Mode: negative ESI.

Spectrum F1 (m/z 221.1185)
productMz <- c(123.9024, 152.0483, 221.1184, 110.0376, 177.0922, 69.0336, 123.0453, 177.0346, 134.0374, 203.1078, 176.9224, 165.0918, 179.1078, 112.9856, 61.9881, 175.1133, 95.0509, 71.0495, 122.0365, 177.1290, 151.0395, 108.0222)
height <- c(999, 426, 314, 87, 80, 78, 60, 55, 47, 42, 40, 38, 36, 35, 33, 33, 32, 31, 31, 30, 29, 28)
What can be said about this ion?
Composition C13H17O3-; not identified further. Much of the strong signal is not assigned to this ion. The spectrum may be mixed. Elutes at 34 s. Energy setting: 28.

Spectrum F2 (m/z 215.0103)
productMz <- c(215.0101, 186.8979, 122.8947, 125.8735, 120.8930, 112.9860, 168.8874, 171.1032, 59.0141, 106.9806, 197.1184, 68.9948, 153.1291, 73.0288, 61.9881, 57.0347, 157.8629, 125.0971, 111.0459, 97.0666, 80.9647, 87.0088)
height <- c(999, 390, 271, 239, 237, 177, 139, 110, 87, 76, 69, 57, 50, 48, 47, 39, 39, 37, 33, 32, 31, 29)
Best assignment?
Low-mass fragments fit 111.0459 C6H7O2-, 87.0088 C3H3O3-, 59.0141 C2H3O2-, 57.0347 C3H5O-. The spectrum may be mixed. Elutes at 36 s. Energy setting: 28.

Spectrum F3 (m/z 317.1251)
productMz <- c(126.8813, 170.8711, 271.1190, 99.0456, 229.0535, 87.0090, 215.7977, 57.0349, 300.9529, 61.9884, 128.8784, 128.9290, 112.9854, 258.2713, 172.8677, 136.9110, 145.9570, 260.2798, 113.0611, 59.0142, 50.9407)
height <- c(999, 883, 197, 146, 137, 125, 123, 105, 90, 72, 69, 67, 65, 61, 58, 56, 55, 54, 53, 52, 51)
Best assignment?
Ion formula probably C14H21O8-. A better scan would help confirm this. Much of the strong signal is not assigned to this ion. The spectrum may be mixed. Elutes at 37 s. Energy setting: 28.

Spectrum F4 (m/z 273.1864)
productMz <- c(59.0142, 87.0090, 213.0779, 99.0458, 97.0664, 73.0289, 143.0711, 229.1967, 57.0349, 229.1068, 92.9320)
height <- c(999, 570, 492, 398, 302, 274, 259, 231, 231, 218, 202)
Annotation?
C18H25O2-; most likely C18H26O2 as [M-H]-. No structure assigned. A better scan would help confirm this. Estimated probability 0.83. The spectrum may be mixed. Elutes at 37 s. Energy setting: 28.
Peak formulas, by exact mass: 57.0349 C3H5O-; 59.0142 C2H3O2-; 73.0289 C3H5O2-; 97.0664 C6H9O-; 99.0458 C5H7O2-; 229.1967 C17H25- loss of CO2

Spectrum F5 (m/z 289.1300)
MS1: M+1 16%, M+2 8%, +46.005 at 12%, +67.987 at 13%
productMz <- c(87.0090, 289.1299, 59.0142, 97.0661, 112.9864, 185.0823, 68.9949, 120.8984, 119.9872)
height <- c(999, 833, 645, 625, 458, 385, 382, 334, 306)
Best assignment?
Ion formula probably C13H21O7-. A better scan would help confirm this. Estimated probability 0.76. Elutes at 39 s. Energy setting: 28.
Peak formulas, by exact mass: 59.0142 C2H3O2-; 87.0090 C3H3O3-; 97.0661 C6H9O-; 185.0823 C9H13O4-; 289.1299 precursor

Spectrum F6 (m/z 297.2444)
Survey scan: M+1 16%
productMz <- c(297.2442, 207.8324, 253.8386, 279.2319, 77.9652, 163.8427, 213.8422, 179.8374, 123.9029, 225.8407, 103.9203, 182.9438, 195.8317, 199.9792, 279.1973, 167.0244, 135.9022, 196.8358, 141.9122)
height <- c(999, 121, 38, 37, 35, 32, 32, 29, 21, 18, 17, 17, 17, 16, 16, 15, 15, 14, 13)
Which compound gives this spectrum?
Ion formula probably C18H33O3-. Elutes at 40 s. Energy setting: 28.

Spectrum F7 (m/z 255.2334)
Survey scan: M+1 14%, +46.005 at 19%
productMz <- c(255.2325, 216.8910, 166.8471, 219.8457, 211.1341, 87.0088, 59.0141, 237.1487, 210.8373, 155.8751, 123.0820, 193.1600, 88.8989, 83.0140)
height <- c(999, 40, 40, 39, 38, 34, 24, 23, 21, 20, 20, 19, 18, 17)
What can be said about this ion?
Ion formula probably C16H31O2-. Elutes at 42 s. Energy setting: 28.

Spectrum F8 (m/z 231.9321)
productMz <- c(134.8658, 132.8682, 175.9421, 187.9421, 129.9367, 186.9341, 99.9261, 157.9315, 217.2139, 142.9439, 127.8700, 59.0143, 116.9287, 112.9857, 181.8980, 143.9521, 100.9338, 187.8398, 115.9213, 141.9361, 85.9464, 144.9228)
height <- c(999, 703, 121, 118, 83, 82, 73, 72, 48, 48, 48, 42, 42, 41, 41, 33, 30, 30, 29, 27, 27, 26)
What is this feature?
Likely inorganic or metal-containing ion. Estimated probability 0.80. Elutes at 43 s. Energy setting: 28.

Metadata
Sample origin: Mus musculus
MS platform: Thermo Q Exactive HF hybrid Orbitrap
Study design: Lipidomics of liver from wild-type and Cyp2c44 knockout mice on standard chow, testing whether loss of the epoxygenase changes hepatic lipid and fatty acid levels. Liver homogenates were analysed in positive and negative ionisation modes.
Sample metadata: medium: standard chow diet; material: liver
Data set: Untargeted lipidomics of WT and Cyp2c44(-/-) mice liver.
